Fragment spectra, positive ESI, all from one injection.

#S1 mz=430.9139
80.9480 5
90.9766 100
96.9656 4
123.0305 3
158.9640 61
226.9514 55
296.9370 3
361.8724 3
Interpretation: Probably not a sample metabolite as such: salt cluster ion, C6H6O12Na7+. Observed at 4.2 min.

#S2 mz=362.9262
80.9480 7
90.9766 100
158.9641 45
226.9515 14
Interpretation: Probably not a sample metabolite as such: salt cluster ion, C5H5O10Na6+. Observed at 4.2 min.

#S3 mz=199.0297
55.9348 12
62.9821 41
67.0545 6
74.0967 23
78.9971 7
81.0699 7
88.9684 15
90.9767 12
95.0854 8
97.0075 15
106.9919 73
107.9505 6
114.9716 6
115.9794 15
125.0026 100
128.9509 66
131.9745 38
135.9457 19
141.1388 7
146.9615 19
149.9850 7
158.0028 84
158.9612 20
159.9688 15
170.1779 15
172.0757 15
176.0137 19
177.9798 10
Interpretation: Unknown. Observed at 3.9 min.

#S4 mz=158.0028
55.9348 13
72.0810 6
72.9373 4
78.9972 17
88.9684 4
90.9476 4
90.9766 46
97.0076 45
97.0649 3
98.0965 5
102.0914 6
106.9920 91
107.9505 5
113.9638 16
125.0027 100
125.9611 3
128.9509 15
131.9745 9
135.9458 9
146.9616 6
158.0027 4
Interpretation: No annotation. Observed at 4.0 min.

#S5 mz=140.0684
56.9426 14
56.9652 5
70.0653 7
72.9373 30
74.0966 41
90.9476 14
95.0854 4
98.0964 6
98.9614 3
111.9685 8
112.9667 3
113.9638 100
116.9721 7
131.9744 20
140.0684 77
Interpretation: Low-mass fragments fit 70.0653 C4H8N+. Observed at 3.9 min.

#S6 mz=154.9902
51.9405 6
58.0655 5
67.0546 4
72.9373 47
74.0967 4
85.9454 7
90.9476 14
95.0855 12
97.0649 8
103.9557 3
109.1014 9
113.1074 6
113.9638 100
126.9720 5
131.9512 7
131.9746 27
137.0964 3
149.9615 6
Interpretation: Likely inorganic or metal-containing ion. Observed at 4.2 min.

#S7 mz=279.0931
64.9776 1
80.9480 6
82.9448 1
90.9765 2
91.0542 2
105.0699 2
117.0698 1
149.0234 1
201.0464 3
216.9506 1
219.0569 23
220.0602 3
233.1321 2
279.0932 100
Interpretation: Tentative composition C18H16OP+. Observed at 4.2 min.

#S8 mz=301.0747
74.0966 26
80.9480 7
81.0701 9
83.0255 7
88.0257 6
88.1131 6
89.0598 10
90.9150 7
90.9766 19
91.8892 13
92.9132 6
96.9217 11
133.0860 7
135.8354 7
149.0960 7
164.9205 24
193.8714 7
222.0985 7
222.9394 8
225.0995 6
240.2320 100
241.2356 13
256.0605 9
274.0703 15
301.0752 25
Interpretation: Ion formula C18H15NaOP+; adduct and structure open. This ion alone may not settle the call. Some main peaks are unassigned, so the spectrum may be mixed. Observed at 4.2 min.

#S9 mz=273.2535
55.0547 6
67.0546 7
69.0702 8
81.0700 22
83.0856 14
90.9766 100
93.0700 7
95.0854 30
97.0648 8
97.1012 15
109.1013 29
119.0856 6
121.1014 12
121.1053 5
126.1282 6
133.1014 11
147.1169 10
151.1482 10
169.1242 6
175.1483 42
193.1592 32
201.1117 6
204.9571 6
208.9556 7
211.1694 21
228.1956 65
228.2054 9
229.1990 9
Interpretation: Losses from the precursor: C2H7N to 228.1956. Low-mass fragments fit 151.1482 C11H19+, 126.1282 C8H16N+, 109.1013 C8H13+, 97.1012 C7H13+, 95.0854 C7H11+, 83.0856 C6H11+, 81.0700 C6H9+, 69.0702 C5H9+, 67.0546 C5H7+, 55.0547 C4H7+. Observed at 4.1 min.

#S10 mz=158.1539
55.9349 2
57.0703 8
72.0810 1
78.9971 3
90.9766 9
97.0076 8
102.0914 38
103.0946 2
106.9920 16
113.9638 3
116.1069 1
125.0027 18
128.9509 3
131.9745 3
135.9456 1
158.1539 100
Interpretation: Ion formula C9H20NO+; adduct and structure open. Observed at 4.1 min.

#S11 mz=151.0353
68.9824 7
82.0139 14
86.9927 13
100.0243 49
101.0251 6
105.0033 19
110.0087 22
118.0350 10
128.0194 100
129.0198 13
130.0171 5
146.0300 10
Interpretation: Probably not a sample metabolite as such: magnesium adduct ion, MgC5H7N2O2+. Observed at 4.2 min.

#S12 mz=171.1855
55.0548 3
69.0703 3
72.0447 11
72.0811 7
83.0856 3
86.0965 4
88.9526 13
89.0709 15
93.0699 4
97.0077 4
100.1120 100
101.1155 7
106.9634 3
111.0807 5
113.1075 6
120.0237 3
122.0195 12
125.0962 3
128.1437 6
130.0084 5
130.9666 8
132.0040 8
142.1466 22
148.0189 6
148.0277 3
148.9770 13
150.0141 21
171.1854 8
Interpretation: Ion C10H23N2+, likely [M+H]+ of C10H22N2; structure open. Observed at 4.0 min.
Annotated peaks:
  171.1854: C10H23N2+ (precursor)
  128.1437: C8H18N+ (loss of C2H5N)
  113.1075: C6H13N2+ (loss of C4H10)
  100.1120: C6H14N+ (loss of C4H9N)
  72.0811: C4H10N+ (loss of C6H13N)
Possible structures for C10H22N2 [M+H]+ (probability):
  N,N,N',N'-tetraethylethene-1,2-diamine, CCN(C=CN(CC)CC)CC (0.17)
  not listed (0.83)

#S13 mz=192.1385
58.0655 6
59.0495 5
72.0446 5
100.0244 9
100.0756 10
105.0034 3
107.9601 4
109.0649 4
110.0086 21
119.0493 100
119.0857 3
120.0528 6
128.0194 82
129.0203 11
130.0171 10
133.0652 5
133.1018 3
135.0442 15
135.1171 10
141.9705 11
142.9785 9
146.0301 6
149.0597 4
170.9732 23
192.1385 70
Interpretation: Tentative composition C12H18NO+. Observed at 4.0 min.

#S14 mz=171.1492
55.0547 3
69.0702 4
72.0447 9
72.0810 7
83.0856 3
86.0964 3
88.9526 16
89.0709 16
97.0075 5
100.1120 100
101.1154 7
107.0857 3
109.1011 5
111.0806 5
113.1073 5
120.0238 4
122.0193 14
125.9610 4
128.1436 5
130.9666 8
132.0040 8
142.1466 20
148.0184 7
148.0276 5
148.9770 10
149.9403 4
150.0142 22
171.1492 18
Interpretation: Ion C9H19N2O+, likely [M+H]+ of C9H18N2O; structure open. Observed at 4.1 min.
Annotated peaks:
  171.1492: C9H19N2O+ (precursor)
  128.1436: C8H18N+ (loss of HNCO)
  113.1073: C6H13N2+ (loss of C3H6O)
  111.0806: C7H11O+ (loss of C2H8N2)
  109.1011: C8H13+ (loss of CH6N2O)
  100.1120: C6H14N+ (loss of C3H5NO)
  89.0709: C3H9N2O+ (loss of C6H10)
  72.0810: C4H10N+ (loss of C5H9NO)
  72.0447: C3H6NO+ (loss of C6H13N)

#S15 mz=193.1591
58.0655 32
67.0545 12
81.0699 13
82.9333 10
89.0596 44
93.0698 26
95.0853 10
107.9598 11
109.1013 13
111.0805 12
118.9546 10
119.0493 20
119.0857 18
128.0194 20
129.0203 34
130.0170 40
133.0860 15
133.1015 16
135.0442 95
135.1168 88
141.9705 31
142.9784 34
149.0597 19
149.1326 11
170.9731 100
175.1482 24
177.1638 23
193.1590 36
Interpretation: Tentative composition C13H21O+. May be an in-source fragment. Some main peaks are unassigned, so the spectrum may be mixed. Observed at 4.1 min.

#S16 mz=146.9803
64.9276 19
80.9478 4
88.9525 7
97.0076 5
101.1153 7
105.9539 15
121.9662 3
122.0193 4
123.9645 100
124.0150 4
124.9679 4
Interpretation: Likely inorganic or metal-containing ion. This scan alone may not settle the call. Observed at 3.9 min.

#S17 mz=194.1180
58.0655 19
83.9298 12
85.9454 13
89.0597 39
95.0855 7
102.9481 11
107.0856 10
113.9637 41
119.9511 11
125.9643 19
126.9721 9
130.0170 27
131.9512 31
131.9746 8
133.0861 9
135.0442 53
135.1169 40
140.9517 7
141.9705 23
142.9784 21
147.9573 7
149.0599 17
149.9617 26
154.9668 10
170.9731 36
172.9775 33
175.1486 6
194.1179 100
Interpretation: Ion formula C11H16NO2+; adduct and structure open. This scan alone may not settle the call. Some main peaks are unassigned, so the spectrum may be mixed. Observed at 4.2 min.

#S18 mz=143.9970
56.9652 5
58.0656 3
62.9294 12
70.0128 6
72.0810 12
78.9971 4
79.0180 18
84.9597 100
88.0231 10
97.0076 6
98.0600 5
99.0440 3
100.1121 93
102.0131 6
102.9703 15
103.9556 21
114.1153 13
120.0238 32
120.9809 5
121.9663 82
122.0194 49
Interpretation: Low-mass fragments fit 79.0180 C5H3O+. Observed at 3.9 min.

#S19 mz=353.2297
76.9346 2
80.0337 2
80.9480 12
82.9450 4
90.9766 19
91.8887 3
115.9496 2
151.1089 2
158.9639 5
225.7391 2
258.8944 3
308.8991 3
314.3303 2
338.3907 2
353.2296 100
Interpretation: Tentative composition C18H34NaO5+. This scan alone may not settle the call. Observed at 4.1 min.

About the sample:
Acquired on: Q Exactive
Preparation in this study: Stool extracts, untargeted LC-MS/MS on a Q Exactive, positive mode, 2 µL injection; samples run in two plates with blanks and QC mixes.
Run type: pooled QC
Method: positive mode, Q Exactive
Project: Schizophrenia and aging study
Repository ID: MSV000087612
